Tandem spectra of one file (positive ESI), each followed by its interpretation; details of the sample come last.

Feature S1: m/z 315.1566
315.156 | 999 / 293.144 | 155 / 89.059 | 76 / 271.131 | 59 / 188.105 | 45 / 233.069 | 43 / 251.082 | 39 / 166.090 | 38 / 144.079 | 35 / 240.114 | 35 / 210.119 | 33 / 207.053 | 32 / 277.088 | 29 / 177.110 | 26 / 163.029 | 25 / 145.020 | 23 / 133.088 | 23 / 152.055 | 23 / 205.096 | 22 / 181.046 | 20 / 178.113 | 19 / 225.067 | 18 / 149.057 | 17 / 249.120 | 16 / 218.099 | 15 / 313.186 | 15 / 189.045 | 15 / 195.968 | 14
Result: Tentative composition C17H24NaO4+. This scan alone may not settle the call. Retention time: 2.8 min.

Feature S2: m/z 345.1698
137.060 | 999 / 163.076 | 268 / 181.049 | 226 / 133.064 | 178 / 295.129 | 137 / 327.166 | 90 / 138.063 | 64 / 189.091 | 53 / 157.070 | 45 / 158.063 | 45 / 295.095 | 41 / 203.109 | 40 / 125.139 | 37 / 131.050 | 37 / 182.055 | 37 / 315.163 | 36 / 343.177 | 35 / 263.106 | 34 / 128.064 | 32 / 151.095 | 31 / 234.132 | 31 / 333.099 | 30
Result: Ion formula C20H25O5+; adduct and structure open. This scan alone may not settle the call. Estimated probability 0.98. Retention time: 2.8 min.
Peak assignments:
  m/z 189.091 C12H13O2+ (loss of C8H12O3)
  m/z 181.049 C9H9O4+ (loss of C11H16O)
  m/z 163.076 C10H11O2+ (loss of C10H14O3)
  m/z 137.060 C8H9O2+
  m/z 133.064 C9H9O+
Ranked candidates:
  0.07 3,4-Divanillyltetrahydrofuran, COc1cc(CC2COCC2Cc2ccc(O)c(OC)c2)ccc1O as [M+H]+
  0.05 Secoisolariciresinol, COc1cc(CC(CO)C(CO)Cc2ccc(O)c(OC)c2)ccc1O as [M+H-H2O]+
  0.88 not listed

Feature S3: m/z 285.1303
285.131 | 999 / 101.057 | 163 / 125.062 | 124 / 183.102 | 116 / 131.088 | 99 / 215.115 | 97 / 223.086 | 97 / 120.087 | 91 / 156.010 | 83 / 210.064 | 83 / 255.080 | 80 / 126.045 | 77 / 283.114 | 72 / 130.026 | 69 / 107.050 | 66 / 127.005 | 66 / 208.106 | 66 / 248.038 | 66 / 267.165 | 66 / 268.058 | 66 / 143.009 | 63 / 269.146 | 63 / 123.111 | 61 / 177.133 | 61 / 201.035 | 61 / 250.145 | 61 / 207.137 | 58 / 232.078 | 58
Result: Ion formula C12H22NaO6+; adduct and structure open. This ion alone may not settle the call. Retention time: 2.8 min.

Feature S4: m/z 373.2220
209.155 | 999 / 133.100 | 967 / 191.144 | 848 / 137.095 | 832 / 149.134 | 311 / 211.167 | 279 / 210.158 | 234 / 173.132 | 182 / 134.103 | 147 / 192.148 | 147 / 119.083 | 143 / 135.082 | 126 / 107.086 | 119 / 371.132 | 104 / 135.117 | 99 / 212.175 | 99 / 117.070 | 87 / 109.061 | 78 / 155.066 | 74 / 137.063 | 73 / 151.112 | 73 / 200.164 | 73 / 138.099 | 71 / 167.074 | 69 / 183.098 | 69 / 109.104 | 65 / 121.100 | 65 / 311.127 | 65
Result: Ion formula C19H33O7+; adduct and structure open. This scan alone may not settle the call. Retention time: 2.8 min.

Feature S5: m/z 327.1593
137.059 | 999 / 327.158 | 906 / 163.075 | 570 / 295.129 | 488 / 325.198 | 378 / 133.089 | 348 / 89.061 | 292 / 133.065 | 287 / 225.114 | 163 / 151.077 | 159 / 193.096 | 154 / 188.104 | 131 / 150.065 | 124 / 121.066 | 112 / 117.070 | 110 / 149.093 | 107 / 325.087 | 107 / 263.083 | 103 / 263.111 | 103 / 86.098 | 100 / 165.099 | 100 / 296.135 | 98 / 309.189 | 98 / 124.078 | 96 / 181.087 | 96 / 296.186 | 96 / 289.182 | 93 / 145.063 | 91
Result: Low-mass fragments fit 117.070 C9H9+. No confident formula. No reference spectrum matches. Retention time: 2.8 min.

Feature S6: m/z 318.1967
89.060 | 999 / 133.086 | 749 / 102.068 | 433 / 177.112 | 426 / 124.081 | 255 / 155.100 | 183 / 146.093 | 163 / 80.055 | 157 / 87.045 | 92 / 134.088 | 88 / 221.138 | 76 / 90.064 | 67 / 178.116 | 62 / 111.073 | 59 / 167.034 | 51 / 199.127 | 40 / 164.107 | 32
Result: Low-mass fragments fit 89.060 C4H9O2+, 87.045 C4H7O2+. Possible markers: 89.060 (polyethylene glycol unit). No confident formula. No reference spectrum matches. Retention time: 2.9 min.

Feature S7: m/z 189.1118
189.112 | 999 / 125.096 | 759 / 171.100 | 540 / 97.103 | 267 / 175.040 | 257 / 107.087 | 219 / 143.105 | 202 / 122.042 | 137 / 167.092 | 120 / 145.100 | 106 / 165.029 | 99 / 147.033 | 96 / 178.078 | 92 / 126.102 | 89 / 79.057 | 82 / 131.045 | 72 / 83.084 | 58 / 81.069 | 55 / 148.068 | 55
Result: Ion formula C9H17O4+; adduct and structure open. This scan alone may not settle the call. Retention time: 2.9 min.

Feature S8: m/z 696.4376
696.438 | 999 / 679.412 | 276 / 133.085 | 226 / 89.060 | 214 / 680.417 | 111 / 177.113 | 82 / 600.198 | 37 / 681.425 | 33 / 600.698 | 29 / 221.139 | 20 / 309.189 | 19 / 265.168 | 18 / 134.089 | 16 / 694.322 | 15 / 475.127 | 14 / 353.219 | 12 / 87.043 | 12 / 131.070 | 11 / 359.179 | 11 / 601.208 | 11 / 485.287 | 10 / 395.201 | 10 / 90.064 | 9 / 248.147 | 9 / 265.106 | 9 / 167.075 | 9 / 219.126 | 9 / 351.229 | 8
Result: [M+NH4]+ of C30H62O16, probably HO-PEG15-OH, OCCOCCOCCOCCOCCOCCOCCOCCOCCOCCOCCOCCOCCOCCOCCO. Likely class: Organooxygen compounds. Estimated probability 0.74. Retention time: 2.9 min.
Peak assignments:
  m/z 696.438 C30H66NO16+ precursor
  m/z 679.412 C30H63O16+ (loss of NH3)
  m/z 309.189 C14H29O7+ from *CCOCCOCCOCCOCCOCCOCCO
  m/z 221.139 C10H21O5+ from *CCOCCOCCOCCOCCO
  m/z 177.113 C8H17O4+ from *CCOCCOCCOCCO
  m/z 133.085 C6H13O3+ from *CCOCCOCCO
  m/z 89.060 C4H9O2+ from *CCOCCO
  m/z 87.043 C4H7O2+
Ranked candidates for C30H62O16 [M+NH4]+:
  0.74 HO-PEG15-OH, OCCOCCOCCOCCOCCOCCOCCOCCOCCOCCOCCOCCOCCOCCOCCO
  0.26 not listed

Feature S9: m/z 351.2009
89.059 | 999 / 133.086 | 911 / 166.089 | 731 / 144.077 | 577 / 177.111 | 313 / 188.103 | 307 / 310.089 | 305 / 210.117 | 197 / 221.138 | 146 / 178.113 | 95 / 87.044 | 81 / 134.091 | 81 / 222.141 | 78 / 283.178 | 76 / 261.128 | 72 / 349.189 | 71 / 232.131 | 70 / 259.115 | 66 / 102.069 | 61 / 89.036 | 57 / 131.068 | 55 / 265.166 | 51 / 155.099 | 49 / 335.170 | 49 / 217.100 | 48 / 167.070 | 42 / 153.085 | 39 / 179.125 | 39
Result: Low-mass fragments fit 133.086 C6H13O3+, 89.059 C4H9O2+, 87.044 C4H7O2+. Possible markers: 133.086 (polyethylene glycol unit), 89.059 (polyethylene glycol unit). No confident formula. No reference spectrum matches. Retention time: 2.9 min.

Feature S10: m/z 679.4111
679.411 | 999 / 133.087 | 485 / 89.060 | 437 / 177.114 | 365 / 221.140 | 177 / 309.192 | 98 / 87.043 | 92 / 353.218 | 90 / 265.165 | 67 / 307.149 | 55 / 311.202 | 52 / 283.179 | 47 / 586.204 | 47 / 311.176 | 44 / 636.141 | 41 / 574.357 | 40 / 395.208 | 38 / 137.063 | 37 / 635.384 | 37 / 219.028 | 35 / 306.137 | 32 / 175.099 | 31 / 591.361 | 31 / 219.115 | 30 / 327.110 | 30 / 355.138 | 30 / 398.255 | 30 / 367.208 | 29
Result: [M+H]+ of C30H62O16, probably HO-PEG15-OH, OCCOCCOCCOCCOCCOCCOCCOCCOCCOCCOCCOCCOCCOCCOCCO. This scan alone may not settle the call. Estimated probability 0.86. Retention time: 2.9 min.
Peak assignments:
  m/z 679.411 C30H63O16+ precursor
  m/z 635.384 C28H59O15+ (loss of C2H4O)
  m/z 355.138 C17H23O8+
  m/z 353.218 C16H33O8+ from *CCOCCOCCOCCOCCOCCOCCOCCO
  m/z 307.149 C24H19+
  m/z 265.165 C12H25O6+ from *CCOCCOCCOCCOCCOCCO
  m/z 219.028 C11H7O5+
  m/z 133.087 C6H13O3+ from *CCOCCOCCO
  m/z 89.060 C4H9O2+ from *CCOCCO
Ranked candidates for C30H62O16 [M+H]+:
  0.86 HO-PEG15-OH, OCCOCCOCCOCCOCCOCCOCCOCCOCCOCCOCCOCCOCCOCCOCCO
  0.14 not listed

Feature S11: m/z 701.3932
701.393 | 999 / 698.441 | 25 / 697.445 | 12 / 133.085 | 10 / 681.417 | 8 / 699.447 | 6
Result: Ion formula C30H62NaO16+; adduct and structure open. This ion alone may not settle the call. Retention time: 2.9 min.

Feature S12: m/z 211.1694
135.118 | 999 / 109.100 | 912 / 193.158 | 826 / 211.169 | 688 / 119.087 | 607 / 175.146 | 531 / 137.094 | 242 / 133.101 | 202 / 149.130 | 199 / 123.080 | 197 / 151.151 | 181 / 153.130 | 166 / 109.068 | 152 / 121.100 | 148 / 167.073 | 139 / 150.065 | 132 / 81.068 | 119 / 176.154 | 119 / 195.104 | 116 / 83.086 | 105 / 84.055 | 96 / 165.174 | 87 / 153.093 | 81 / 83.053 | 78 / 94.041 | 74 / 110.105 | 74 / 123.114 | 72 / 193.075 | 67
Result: Ion formula C13H23O2+; adduct and structure open. This scan alone may not settle the call. Retention time: 3.0 min.

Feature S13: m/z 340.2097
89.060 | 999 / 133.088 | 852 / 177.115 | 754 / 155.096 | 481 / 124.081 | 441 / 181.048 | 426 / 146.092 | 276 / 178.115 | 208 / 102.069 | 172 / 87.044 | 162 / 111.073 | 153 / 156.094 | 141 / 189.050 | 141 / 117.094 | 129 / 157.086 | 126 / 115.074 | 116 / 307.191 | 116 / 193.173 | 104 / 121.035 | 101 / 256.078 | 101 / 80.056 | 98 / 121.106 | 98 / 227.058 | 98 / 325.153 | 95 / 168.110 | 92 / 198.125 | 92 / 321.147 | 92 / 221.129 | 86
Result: Low-mass fragments fit 157.086 C8H13O3+, 146.092 C5H12N3O2+, 89.060 C4H9O2+, 87.044 C4H7O2+. Possible markers: 89.060 (polyethylene glycol unit). Candidate ion formulas, none certain: C14H26N7O3+ (53% of fragment height). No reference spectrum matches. Retention time: 3.0 min.

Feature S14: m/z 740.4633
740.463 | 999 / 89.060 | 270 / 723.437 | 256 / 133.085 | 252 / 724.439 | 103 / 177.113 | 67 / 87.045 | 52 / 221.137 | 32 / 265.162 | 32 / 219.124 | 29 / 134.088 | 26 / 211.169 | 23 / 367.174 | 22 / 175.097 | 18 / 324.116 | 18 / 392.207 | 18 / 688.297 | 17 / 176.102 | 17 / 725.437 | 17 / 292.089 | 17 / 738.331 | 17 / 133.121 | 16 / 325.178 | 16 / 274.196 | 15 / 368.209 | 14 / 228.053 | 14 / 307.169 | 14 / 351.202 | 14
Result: Tentatively HO-PEG16-OH, OCCOCCOCCOCCOCCOCCOCCOCCOCCOCCOCCOCCOCCOCCOCCOCCO (C32H66O17, [M+NH4]+). Estimated probability 0.65. Retention time: 3.0 min.
Peak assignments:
  m/z 740.463 C32H70NO17+ precursor
  m/z 723.437 C32H67O17+ (loss of NH3)
  m/z 392.207 C21H30NO6+
  m/z 367.174 C19H27O7+
  m/z 351.202 C16H31O8+
  m/z 325.178 C21H25O3+
  m/z 307.169 C21H23O2+
  m/z 221.137 C10H21O5+
  m/z 219.124 C13H17NO2+•
  m/z 211.169 C13H23O2+
  m/z 133.085 C6H13O3+
  m/z 89.060 C4H9O2+
Ranked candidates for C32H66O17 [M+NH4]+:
  0.65 HO-PEG16-OH, OCCOCCOCCOCCOCCOCCOCCOCCOCCOCCOCCOCCOCCOCCOCCOCCO
  0.35 not listed

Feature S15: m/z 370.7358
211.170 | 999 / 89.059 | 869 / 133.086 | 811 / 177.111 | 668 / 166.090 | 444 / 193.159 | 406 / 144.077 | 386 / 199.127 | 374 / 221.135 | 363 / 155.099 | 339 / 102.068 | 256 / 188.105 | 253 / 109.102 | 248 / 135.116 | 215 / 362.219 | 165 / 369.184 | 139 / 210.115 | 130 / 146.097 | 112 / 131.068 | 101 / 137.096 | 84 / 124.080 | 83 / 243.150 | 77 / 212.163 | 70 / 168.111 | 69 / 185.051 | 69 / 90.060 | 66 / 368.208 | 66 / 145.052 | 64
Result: Low-mass fragments fit 146.097 C10H12N+, 137.096 C9H13O+, 133.086 C6H13O3+, 89.059 C4H9O2+. Possible markers: 133.086 (polyethylene glycol unit), 89.059 (polyethylene glycol unit). No confident formula. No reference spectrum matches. Retention time: 3.0 min.

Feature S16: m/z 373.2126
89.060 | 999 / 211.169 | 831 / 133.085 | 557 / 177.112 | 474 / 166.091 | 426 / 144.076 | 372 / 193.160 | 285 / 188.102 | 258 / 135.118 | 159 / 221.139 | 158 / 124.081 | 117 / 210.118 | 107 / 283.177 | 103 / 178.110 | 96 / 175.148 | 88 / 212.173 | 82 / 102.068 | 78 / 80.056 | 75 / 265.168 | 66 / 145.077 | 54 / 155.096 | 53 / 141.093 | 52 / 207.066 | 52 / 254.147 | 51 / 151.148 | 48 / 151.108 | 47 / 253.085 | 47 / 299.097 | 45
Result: Low-mass fragments fit 144.076 C5H10N3O2+, 89.060 C4H9O2+. Possible markers: 89.060 (polyethylene glycol unit). No confident formula. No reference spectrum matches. Retention time: 3.0 min.

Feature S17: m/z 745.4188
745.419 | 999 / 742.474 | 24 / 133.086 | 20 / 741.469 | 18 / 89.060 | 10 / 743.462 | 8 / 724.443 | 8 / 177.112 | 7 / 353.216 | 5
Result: Tentative composition C32H66NaO17+. This ion alone may not settle the call. Retention time: 3.0 min.

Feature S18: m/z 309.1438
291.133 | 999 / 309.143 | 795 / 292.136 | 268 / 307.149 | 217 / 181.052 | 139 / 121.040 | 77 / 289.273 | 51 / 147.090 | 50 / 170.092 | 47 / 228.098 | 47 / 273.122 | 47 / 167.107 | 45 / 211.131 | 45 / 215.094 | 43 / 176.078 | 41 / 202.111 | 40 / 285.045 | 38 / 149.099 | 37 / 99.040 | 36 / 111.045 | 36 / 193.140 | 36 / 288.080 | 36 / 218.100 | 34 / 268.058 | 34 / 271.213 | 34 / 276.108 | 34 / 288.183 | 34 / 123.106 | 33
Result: C15H21N2O5+; most likely C15H20N2O5 as [M+H]+. No structure assigned. This scan alone may not settle the call. Estimated probability 0.76. Retention time: 3.0 min.
Peak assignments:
  m/z 309.143 C15H21N2O5+ precursor
  m/z 291.133 C15H19N2O4+ (loss of H2O)
  m/z 273.122 C15H17N2O3+ (loss of 2 H2O)
  m/z 181.052 C12H7NO+•
  m/z 121.040 C6H5N2O+ (loss of C9H16O4)

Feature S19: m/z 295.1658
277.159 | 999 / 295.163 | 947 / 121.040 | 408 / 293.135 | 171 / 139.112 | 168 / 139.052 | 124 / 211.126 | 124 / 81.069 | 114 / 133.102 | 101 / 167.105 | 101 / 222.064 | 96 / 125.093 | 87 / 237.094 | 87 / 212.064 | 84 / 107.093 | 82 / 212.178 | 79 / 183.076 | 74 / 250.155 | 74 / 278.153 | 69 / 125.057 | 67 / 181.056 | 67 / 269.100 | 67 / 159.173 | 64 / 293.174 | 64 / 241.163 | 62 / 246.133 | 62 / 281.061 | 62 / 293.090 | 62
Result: Tentative composition C15H23N2O4+. This scan alone may not settle the call. Retention time: 3.0 min.
